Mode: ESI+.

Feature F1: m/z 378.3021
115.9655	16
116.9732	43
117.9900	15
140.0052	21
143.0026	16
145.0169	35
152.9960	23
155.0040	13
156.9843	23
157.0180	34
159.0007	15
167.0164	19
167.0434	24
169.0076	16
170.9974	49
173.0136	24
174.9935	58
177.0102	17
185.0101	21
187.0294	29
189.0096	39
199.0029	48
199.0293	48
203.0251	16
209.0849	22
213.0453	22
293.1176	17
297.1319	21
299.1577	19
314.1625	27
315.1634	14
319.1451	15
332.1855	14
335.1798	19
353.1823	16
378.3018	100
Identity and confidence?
Tentative composition C21H41NNaO3+. Another ion of the same compound would help confirm this. Much of the strong signal is not assigned to this ion. It comes off at 8.2 min.

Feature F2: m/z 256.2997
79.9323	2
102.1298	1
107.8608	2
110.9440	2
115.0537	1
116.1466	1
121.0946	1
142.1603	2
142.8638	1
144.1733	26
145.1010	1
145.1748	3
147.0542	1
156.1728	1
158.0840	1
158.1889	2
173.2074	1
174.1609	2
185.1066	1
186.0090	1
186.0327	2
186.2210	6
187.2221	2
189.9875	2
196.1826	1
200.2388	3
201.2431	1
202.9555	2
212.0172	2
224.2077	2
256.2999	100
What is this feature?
Tentative composition C17H38N+. It comes off at 10.9 min.
Peak formulas, by exact mass: 256.2999: precursor; 200.2388: C13H30N+; 186.2210: C12H28N+; 158.1889: C10H24N+; 144.1733: C9H22N+; 142.1603: C9H20N+

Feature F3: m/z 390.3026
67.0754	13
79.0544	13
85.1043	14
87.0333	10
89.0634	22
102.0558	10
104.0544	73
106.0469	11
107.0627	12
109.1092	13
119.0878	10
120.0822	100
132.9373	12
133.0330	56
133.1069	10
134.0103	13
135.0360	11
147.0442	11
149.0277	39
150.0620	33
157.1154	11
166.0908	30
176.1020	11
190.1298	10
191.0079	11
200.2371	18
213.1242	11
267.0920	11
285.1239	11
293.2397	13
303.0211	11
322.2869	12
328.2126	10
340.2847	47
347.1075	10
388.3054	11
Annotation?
Ion formula C24H40NO3+; adduct and structure open. This scan alone may not settle the call. Much of the strong signal is not assigned to this ion. It comes off at 8.3 min.

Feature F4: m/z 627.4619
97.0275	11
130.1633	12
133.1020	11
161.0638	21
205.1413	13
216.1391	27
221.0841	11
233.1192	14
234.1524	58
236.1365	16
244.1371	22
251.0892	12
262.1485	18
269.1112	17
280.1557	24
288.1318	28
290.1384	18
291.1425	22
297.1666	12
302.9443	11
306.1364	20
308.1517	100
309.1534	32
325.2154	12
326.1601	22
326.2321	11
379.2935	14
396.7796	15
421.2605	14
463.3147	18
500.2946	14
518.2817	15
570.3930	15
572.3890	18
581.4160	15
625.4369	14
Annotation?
Tentative composition C34H63N2O8+. Another ion of the same compound would help confirm this. It comes off at 8.7 min.
Peak formulas, by exact mass: 581.4160: C32H57N2O7+; 379.2935: C22H39N2O3+; 326.2321: C18H32NO4+; 326.1601: C16H24NO6+; 308.1517: C16H22NO5+; 291.1425: C13H23O7+; 290.1384: C16H20NO4+; 280.1557: C15H22NO4+; 233.1192: C14H17O3+; 216.1391: C14H18NO+; 205.1413: C10H21O4+; 133.1020: C10H13+; 97.0275: C5H5O2+

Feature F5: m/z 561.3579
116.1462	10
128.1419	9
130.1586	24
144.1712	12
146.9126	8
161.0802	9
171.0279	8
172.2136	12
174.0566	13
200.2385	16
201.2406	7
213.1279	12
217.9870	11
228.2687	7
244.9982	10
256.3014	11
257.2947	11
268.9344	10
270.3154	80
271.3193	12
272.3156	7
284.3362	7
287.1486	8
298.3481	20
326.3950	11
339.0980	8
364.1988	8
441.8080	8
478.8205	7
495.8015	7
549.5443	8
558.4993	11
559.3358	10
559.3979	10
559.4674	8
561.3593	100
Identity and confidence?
By mass alone: 130.1586 C8H20N+, 128.1419 C8H18N+. It comes off at 11.2 min.

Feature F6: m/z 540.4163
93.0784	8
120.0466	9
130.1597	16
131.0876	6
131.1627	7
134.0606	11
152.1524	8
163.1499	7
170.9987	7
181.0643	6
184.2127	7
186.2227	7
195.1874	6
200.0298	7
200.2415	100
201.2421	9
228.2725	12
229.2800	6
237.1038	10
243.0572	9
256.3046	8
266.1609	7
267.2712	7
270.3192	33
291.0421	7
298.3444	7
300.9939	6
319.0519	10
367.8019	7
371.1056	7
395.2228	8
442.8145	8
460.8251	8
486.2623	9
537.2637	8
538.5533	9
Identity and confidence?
By mass alone: 163.1499 C12H19+, 130.1597 C8H20N+. It comes off at 11.2 min.

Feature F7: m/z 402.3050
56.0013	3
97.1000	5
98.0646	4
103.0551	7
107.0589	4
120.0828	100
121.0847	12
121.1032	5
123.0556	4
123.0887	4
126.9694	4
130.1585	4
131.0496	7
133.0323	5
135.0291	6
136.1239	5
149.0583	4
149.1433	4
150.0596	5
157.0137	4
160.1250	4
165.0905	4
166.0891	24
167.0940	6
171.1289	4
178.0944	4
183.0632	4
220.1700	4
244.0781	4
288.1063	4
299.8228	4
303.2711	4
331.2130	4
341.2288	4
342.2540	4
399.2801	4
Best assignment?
A weak lead: FA 16:1 amide of phenylalanine, C25H39NO3, [M+H]+. This scan alone may not settle the call. It comes off at 8.0 min.
Peak formulas, by exact mass: 303.2711: C21H35O+; 149.0583: C9H9O2+; 131.0496: C9H7O+; 130.1585: C8H20N+; 121.1032: C9H13+; 120.0828: C8H10N+; 103.0551: C8H7+; 97.1000: C7H13+

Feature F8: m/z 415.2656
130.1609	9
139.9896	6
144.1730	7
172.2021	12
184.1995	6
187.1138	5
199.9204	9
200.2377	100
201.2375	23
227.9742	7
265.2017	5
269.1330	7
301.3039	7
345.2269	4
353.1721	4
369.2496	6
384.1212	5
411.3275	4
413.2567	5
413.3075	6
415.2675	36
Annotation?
By mass alone: 144.1730 C9H22N+, 130.1609 C8H20N+. It comes off at 11.9 min.

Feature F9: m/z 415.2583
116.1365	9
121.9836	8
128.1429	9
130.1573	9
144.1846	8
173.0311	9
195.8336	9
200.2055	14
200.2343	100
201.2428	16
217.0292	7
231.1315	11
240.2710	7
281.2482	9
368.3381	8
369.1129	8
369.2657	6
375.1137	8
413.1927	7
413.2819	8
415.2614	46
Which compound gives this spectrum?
By mass alone: 130.1573 C8H20N+, 128.1429 C8H18N+. It comes off at 13.4 min.

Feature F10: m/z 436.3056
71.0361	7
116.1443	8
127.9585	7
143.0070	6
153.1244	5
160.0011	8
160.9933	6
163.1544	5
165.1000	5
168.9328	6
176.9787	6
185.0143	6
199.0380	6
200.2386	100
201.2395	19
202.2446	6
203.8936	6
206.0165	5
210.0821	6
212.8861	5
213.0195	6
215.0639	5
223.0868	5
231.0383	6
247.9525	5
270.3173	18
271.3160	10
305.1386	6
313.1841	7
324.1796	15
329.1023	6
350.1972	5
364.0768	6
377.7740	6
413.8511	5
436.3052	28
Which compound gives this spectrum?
By mass alone: 163.1544 C6H19N4O+, 116.1443 C7H18N+. It comes off at 8.4 min.

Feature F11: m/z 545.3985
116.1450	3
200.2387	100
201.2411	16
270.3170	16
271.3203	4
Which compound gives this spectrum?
Ranked ion formulas (unconfirmed): C29H57N2O5S+, score 0.09. It comes off at 12.3 min.

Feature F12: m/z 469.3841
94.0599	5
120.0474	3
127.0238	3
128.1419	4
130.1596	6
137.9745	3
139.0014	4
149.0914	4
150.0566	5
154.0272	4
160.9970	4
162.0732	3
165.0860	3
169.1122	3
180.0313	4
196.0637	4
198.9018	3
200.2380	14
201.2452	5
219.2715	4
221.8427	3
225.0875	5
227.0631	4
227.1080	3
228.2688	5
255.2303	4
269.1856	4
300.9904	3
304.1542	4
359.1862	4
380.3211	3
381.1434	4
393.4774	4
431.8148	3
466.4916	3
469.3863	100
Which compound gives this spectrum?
By mass alone: 130.1596 C8H20N+, 128.1419 C8H18N+. It comes off at 9.7 min.

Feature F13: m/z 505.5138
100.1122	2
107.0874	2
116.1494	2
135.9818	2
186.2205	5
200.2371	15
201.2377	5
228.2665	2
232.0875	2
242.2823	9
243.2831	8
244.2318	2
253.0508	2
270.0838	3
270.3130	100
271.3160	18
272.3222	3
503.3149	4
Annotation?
Ranked ion formulas (unconfirmed): C33H65N2O+, score 0.09. It comes off at 13.2 min.

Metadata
Source given for the study: environmental samples
MS platform: maXis
Preparation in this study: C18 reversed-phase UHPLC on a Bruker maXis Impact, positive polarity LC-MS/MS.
Setting: cave
Material: bacterial isolate
Project: Cave Bacteria Metabolic Profiling
Keywords: Cave Bacteria
